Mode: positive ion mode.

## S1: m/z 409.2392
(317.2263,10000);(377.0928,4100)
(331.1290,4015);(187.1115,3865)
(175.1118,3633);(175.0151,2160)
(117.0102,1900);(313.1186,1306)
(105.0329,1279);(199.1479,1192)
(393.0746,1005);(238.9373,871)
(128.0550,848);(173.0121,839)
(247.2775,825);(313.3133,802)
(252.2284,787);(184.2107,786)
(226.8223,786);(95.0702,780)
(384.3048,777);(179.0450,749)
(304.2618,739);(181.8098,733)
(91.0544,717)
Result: Best ion formula, uncertain: C26H33O4+. This scan alone may not settle the call. Retention 10.3 min.
Assigned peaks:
  317.2263 C24H29+ (C2H4O4 lost)
  199.1479 C15H19+
  187.1115 C13H15O+
  175.1118 C12H15O+
  105.0329 C7H5O+
  91.0544 C7H7+

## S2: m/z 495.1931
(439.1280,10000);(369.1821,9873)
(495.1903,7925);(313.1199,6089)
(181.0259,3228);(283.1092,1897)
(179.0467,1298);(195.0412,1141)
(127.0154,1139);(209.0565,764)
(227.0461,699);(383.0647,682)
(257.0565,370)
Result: Tentative formulas, best first: C21H37O9P2+ (score 0.10, explains 94%). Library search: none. Retention 10.3 min.

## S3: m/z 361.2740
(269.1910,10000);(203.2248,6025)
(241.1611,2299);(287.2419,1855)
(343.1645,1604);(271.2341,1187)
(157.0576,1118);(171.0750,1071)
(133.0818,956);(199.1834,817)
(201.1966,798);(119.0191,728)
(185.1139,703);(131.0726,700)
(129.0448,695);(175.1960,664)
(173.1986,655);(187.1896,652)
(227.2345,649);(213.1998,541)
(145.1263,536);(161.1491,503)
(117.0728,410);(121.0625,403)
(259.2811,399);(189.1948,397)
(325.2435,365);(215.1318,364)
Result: Best ion formula, uncertain: C23H37O3+. Much of the strong signal is not assigned to this ion. Retention 10.4 min.

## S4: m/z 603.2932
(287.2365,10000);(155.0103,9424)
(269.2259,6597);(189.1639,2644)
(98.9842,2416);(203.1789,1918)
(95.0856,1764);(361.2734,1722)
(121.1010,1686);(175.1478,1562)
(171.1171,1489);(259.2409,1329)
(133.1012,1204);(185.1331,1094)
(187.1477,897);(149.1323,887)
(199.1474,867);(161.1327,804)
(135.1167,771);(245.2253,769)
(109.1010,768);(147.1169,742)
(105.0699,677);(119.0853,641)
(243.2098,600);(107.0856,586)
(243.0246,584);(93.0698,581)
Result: Best ion formula, uncertain: C29H48O11P+. Retention 10.4 min.
Assigned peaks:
  361.2734 C23H37O3+
  287.2365 C20H31O+
  269.2259 C20H29+
  259.2409 C19H31+
  245.2253 C18H29+
  243.2098 C18H27+
  203.1789 C15H23+
  199.1474 C15H19+
  189.1639 C14H21+
  187.1477 C14H19+
  185.1331 C14H17+
  175.1478 C13H19+
  171.1171 C13H15+
  161.1327 C12H17+
  155.0103 C3H8O5P+
  149.1323 C11H17+
  147.1169 C11H15+
  135.1167 C10H15+
  133.1012 C10H13+
  121.1010 C9H13+
  119.0853 C9H11+
  109.1010 C8H13+
  107.0856 C8H11+
  105.0699 C8H9+
  98.9842 H4O4P+
  95.0856 C7H11+
  93.0698 C7H9+

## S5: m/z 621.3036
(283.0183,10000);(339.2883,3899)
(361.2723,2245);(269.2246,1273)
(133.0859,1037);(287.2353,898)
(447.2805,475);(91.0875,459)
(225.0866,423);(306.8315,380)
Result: Ion formula C29H50O12P+; adduct and structure open. Another ion of the same compound would help confirm this. Much of the strong signal is not assigned to this ion. Retention 10.5 min.

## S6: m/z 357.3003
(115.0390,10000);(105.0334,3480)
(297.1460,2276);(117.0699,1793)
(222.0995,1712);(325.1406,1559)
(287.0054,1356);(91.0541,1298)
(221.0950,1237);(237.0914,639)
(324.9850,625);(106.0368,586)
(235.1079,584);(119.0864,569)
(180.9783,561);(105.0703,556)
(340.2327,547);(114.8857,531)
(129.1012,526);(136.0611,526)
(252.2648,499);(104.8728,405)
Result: Best ion formula, uncertain: C21H41O4+. Retention 10.6 min.
Possible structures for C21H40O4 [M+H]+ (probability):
  bis(2-ethylhexyl) pentanedioate, CCCCC(CC)COC(=O)CCCC(=O)OCC(CC)CCCC 0.17
  dioctyl pentanedioate, CCCCCCCCOC(=O)CCCC(=O)OCCCCCCCC 0.12
  bis(6-methylheptyl) pentanedioate, CC(C)CCCCCOC(=O)CCCC(=O)OCCCCCC(C)C 0.03
  CCCC(CCC)COC(=O)CCCC(=O)OCC(CCC)CCC 0.03
  something else 0.65
Assigned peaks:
  119.0864 C9H11+
  117.0699 C9H9+
  115.0390 C5H7O3+
  105.0703 C8H9+
  105.0334 C7H5O+
  91.0541 C7H7+

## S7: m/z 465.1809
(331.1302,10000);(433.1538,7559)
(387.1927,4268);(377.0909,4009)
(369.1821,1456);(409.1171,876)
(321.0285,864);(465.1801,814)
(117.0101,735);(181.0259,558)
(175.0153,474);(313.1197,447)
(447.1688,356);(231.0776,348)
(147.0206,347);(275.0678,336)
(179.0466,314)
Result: Mass differences fit CH4O to 433.1538. Tentative formulas, best first: C20H35O8P2+ (score 0.52, explains 100%). The first would be C20H34O8P2 as [M+H]+. If C20H35O8P2+: fragment formulas: 433.1538 C19H31O7P2+, 409.1171 C16H27O8P2+, 377.0909 C15H23O7P2+, 369.1821 C19H30O5P+, 321.0285 C11H15O7P2+, 313.1197 C15H22O5P+, 181.0259 C5H10O5P+, 175.0153 C6H8O4P+. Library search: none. Retention 10.7 min.

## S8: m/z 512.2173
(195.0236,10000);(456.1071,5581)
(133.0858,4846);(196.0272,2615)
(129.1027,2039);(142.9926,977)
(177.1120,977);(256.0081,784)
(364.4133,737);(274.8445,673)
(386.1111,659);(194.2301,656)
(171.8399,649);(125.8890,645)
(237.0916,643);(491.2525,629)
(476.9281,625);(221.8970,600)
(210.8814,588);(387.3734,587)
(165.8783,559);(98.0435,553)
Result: By mass alone: 133.0858 C6H13O3+, 129.1027 C6H13N2O+. Possible markers: 133.0858 (polyethylene glycol unit). No confident formula. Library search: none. Retention 10.8 min.

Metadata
Sample origin: Homo sapiens
Instrument: LTQ Orbitrap Velos
Sample: strain: Calu-3; method: lipidomics LC-MS/MS, positive mode, C18 column, LTQ Orbitrap Velos; extract: MPLEx chloroform/methanol, organic phase (lipids); material: cultured lung cells, lipid extract; time: 36 h; treatment: mock infection
Title: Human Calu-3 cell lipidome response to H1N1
Tags: omics, lipidomics, H7N9
Accession: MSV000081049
